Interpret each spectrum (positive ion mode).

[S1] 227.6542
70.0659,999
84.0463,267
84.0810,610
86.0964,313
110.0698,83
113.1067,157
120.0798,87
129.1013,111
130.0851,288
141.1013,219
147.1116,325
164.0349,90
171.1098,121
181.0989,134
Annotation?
No confident formula. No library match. It comes off at 0.6 min.

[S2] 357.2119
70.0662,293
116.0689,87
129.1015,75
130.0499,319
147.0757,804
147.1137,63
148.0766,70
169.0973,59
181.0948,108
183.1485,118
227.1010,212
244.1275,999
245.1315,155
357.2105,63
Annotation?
Tentatively Ile-Pro-Gln, CCC(C)C(N)C(=O)N1CCCC1C(=O)NC(CCC(N)=O)C(=O)O or a related isomer (C16H28N4O5, [M+H]+). Confidence 0.52. It comes off at 0.7 min.
Assigned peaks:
  129.1015 = C6H13N2O+
  130.0499 = C5H8NO3+
  147.0757 = C5H11N2O3+
  169.0973 = C8H13N2O2+
  183.1485 = C10H19N2O+
  227.1010 = C10H15N2O4+
  244.1275 = C10H18N3O4+
  357.2105 = precursor
Possible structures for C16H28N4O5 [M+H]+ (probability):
  Ile-Pro-Gln, CCC(C)C(N)C(=O)N1CCCC1C(=O)NC(CCC(N)=O)C(=O)O: 38%
  Leu-Pro-Gln, CC(C)CC(N)C(=O)N1CCCC1C(=O)NC(CCC(N)=O)C(=O)O: 20%
  something else: 42%

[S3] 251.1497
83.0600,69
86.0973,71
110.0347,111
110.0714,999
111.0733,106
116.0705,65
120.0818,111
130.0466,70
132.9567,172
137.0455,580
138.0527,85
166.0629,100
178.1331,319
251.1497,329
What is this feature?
Best ion formula, uncertain: C12H19N4O2+. Likely class: Carboxylic acids and derivatives. Confidence 0.57. It comes off at 1.0 min.
Assigned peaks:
  83.0600 = C4H7N2+
  110.0347 = C4H4N3O+
  110.0714 = C5H8N3+
  116.0705 = C5H10NO2+
  137.0455 = C5H5N4O+
  178.1331 = C10H16N3+
  251.1497 = precursor
Possible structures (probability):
  Histidinyl-Isoleucine, CCC(C)C(NC(=O)C(N)Cc1c[nH]cn1)C(=O)O as [M+H-H2O]+: 23%
  Cyclo(histidyl-leucyl), CC(C)CC1NC(=O)C(Cc2cnc[nH]2)NC1=O as [M+H]+: 8%
  something else: 69%

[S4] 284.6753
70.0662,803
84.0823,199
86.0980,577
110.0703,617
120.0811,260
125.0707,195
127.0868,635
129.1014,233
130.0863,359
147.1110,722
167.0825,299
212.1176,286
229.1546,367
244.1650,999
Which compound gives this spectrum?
No confident formula. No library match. It comes off at 1.9 min.

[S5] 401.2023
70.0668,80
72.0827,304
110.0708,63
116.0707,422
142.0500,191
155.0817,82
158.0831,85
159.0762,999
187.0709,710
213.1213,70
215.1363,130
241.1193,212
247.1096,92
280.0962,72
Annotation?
Likely formula C17H28N4O7 ([M+H]+, ion C17H29N4O7+). Confidence 0.78. It comes off at 2.0 min.
Assigned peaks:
  110.0708 = C5H8N3+
  116.0707 = C5H10NO2+
  142.0500 = C6H8NO3+
  159.0762 = C6H11N2O3+
  187.0709 = C7H11N2O4+
  213.1213 = C10H17N2O3+
  241.1193 = C14H15N3O+•

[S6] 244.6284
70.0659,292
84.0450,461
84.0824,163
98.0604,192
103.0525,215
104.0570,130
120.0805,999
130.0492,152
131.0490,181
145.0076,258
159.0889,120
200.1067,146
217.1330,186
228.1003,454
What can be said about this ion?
No confident formula. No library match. It comes off at 2.2 min.

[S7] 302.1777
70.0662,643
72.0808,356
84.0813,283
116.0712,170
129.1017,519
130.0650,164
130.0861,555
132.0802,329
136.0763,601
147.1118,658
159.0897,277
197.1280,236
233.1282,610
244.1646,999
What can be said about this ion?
By mass alone: 147.1118 C6H15N2O2+, 130.0861 C6H12NO2+, 129.1017 C6H13N2O+, 72.0808 C4H10N+. No confident formula. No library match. It comes off at 2.2 min.

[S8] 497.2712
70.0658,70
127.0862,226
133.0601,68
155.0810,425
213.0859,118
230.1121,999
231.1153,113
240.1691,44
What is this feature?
Tentatively CCC(C)C(NC(=O)C1CCCN1C(=O)CN)C(=O)N1CCCC1C(=O)NC(CC(N)=O)C(=O)O or a related isomer (C22H36N6O7, [M+H]+). Likely class: Polypeptides. Confidence 0.52. It comes off at 2.2 min.
Assigned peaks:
  127.0862 = C6H11N2O+
  133.0601 = C4H9N2O3+
  155.0810 = C7H11N2O2+
  213.0859 = C9H13N2O4+
  230.1121 = C9H16N3O4+
  240.1691 = C12H22N3O2+
Possible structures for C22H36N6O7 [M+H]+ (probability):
  CCC(C)C(NC(=O)C1CCCN1C(=O)CN)C(=O)N1CCCC1C(=O)NC(CC(N)=O)C(=O)O: 30%
  CC(C)CC(NC(=O)C1CCCN1C(=O)CN)C(=O)N1CCCC1C(=O)NC(CC(N)=O)C(=O)O (in silico): 10%
  something else: 60%

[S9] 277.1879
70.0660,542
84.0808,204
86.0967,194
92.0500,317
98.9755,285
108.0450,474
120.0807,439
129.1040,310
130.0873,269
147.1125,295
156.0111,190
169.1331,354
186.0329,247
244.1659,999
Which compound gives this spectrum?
By mass alone: 169.1331 C9H17N2O+, 147.1125 C6H15N2O2+, 84.0808 C5H10N+. Commonly read as 84.0808 (lysine or pipecolate immonium), though other structures fit. No confident formula. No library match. It comes off at 2.3 min.

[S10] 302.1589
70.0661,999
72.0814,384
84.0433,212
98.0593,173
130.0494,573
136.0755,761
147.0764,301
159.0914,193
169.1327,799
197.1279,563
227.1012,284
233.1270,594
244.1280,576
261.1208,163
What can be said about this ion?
By mass alone: 169.1327 C9H17N2O+, 159.0914 C10H11N2+, 136.0755 C8H10NO+, 130.0494 C5H8NO3+, 84.0433 C4H6NO+. Commonly read as 159.0914 (tryptophan immonium), 136.0755 (tyrosine immonium), 84.0433 (glutamate or glutamine fragment), though other structures fit. No confident formula. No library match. It comes off at 2.4 min.

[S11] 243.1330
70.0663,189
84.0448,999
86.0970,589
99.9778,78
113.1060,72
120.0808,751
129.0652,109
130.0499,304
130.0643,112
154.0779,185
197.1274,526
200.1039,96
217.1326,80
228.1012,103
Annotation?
Likely formula C11H18N2O4 ([M+H]+, ion C11H19N2O4+). Likely class: Carboxylic acids and derivatives. Confidence 0.80. It comes off at 2.4 min.
Assigned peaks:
  84.0448 = C4H6NO+
  113.1060 = C6H13N2+
  120.0808 = C8H10N+
  129.0652 = C5H9N2O2+
  130.0499 = C5H8NO3+
  130.0643 = C9H8N+
  197.1274 = C10H17N2O2+
Possible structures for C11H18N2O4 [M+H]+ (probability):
  Pyroglutamylleucine, CC(C)CC(NC(=O)C1CCC(=O)N1)C(=O)O: 14%
  PyroglutamylIsoleucine, CCC(C)C(NC(=O)C1CCC(=O)N1)C(=O)O: 7%
  something else: 79%

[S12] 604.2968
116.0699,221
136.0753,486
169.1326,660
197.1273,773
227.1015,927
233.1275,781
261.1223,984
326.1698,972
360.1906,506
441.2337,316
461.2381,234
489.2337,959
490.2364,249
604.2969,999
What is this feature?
Likely beta-casochemotide-1, CC(C)C(NC(=O)C1CCCN1C(=O)C(N)Cc1ccc(O)cc1)C(=O)NC(CCC(=O)O)C(=O)N1CCCC1C(=O)O or a close isomer (C29H41N5O9, [M+H]+). Likely class: Polypeptides. Confidence 0.74. It comes off at 2.6 min.
Assigned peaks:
  116.0699 = C5H10NO2+
  136.0753 = C8H10NO+
  169.1326 = C9H17N2O+
  197.1273 = C10H17N2O2+
  227.1015 = C10H15N2O4+
  233.1275 = C13H17N2O2+
  261.1223 = C14H17N2O3+
  326.1698 = C15H24N3O5+
  360.1906 = C19H26N3O4+
  461.2381 = C23H33N4O6+
  604.2969 = precursor
Possible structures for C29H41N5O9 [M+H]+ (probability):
  beta-casochemotide-1, CC(C)C(NC(=O)C1CCCN1C(=O)C(N)Cc1ccc(O)cc1)C(=O)NC(CCC(=O)O)C(=O)N1CCCC1C(=O)O: 74%
  something else: 26%

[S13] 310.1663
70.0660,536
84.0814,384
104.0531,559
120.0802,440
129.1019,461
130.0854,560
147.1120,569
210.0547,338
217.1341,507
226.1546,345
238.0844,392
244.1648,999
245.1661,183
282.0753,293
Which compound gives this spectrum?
By mass alone: 130.0854 C6H12NO2+, 129.1019 C6H13N2O+, 120.0802 C8H10N+. Commonly read as 120.0802 (phenylalanine immonium), though other structures fit. No confident formula. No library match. It comes off at 2.7 min.

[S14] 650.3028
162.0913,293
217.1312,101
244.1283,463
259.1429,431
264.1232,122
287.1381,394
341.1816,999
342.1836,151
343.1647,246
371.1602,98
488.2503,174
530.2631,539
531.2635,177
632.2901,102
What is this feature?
Likely formula C30H43N5O11 ([M+H]+, ion C30H44N5O11+). Confidence 0.80. It comes off at 3.0 min.
Assigned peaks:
  162.0913 = C10H12NO+
  217.1312 = C11H15N5+•
  244.1283 = C10H18N3O4+
  259.1429 = C15H19N2O2+
  264.1232 = C15H14N5+
  287.1381 = C16H19N2O3+
  343.1647 = C19H23N2O4+
  488.2503 = C29H34N3O4+
  632.2901 = C30H42N5O10+
Possible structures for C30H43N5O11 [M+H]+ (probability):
  NC(=O)CCC(NC(=O)C1CCCN1C(=O)C1CCCN1C(=O)C(Cc1ccccc1)NCC(=O)C(O)C(O)C(O)CO)C(=O)O (in silico): 15%
  something else: 85%

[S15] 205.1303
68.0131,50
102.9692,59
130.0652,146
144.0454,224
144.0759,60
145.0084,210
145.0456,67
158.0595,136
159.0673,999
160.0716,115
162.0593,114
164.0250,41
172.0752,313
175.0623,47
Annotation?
By mass alone: 144.0759 C5H10N3O2+, 68.0131 C3H2NO+. No confident formula. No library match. It comes off at 3.5 min.

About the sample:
Sample origin: Pseudomonas aeruginosa
Instrument: impact
Run details: time: 72 h; setting: static 24-well plate, 37 C; medium: LB; strain: PAO1
Dataset: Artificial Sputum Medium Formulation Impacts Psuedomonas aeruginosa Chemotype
Keywords: artificial sputum medium, ASM, Biofilm
